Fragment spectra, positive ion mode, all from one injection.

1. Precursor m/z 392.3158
57.071,11% <C4H9+> | 71.086,12% <C5H11+> | 72.090,7% | 149.023,100% <C8H5O3+> | 150.027,50% | 167.034,6% | 170.839,5% | 357.279,9% <C24H37O2+ (loss of H2O + NH3)> | 374.306,12% <C24H40NO2+ (loss of H2O)> | 392.317,9% <precursor>
-> Best ion formula, uncertain: C24H42NO3+. This spectrum alone may not be enough to confirm it. RT = 1280 s.
Candidates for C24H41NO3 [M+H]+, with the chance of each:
  CC(CCC(N)=O)C1CCC2C3C(O)CC4CC(O)CCC4(C)C3CCC12C (0.08)
  CC(CCC(N)=O)C1CCC2C3CC(O)C4CC(O)CCC4(C)C3CCC12C (in silico) (0.06)
  CC(CCC(N)=O)C1CCC2C3CCC4CC(O)CCC4(C)C3CC(O)C12C (0.04)
  not listed (0.82)

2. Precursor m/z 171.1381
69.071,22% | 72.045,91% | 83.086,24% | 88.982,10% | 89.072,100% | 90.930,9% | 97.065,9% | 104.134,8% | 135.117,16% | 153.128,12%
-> Likely formula C10H18O2 ([M+H]+, ion C10H19O2+). RT = 1281 s

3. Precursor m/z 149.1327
65.039,24% <C5H5+ (loss of C6H12)> | 67.055,39% <C5H7+ (loss of C6H10)> | 79.055,17% <C6H7+ (loss of C5H10)> | 81.071,28% <C6H9+ (loss of C5H8)> | 93.070,71% <C7H9+ (loss of C4H8)> | 107.086,41% <C8H11+ (loss of C3H6)> | 121.029,82% | 121.102,21% <C9H13+ (loss of C2H4)> | 131.086,28% | 149.133,100% <precursor>
-> The ion is C11H17+. RT = 1277 s

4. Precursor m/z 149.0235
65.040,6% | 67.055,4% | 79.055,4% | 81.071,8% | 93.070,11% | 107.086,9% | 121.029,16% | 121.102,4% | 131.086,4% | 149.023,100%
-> The ion is C8H5O3+. RT = 1275 s

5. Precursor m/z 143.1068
55.019,13% <C3H3O+ (loss of C5H12O)> | 55.055,100% <C4H7+ (loss of C4H8O2)> | 55.935,47% | 83.086,72% <C6H11+ (loss of C2H4O2)> | 97.008,15% | 97.102,100% <C7H13+ (loss of CH2O2)> | 120.024,23% | 125.097,37% <C8H13O+ (loss of H2O)> | 128.951,39% | 137.971,48%
-> Tentatively gamma-Octanolactone, CCCCC1CCC(=O)O1 (C8H14O2, [M+H]+). Likely class: Lactones. RT = 1279 s.
Candidates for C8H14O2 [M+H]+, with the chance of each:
  gamma-Octanolactone, CCCCC1CCC(=O)O1 (0.51)
  CCCC1CCCC(=O)O1 (0.17)
  not listed (0.32)

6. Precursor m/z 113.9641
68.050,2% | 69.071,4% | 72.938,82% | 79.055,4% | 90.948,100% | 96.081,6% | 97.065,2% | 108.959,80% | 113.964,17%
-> Reads as iron adduct ion (FeC2H4NO+). RT = 1282 s

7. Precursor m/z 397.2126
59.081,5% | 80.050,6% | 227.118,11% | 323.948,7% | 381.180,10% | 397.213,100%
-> Best ion formula, uncertain: C23H29N2O4+. This scan alone may not settle the call. RT = 1278 s

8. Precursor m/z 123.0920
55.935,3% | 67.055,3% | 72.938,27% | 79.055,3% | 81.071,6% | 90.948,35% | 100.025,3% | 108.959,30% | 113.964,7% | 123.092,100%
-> Best ion formula, uncertain: C7H11N2+. This spectrum alone may not be enough to confirm it. RT = 1281 s

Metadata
Mass spectrometer: Q Exactive
Study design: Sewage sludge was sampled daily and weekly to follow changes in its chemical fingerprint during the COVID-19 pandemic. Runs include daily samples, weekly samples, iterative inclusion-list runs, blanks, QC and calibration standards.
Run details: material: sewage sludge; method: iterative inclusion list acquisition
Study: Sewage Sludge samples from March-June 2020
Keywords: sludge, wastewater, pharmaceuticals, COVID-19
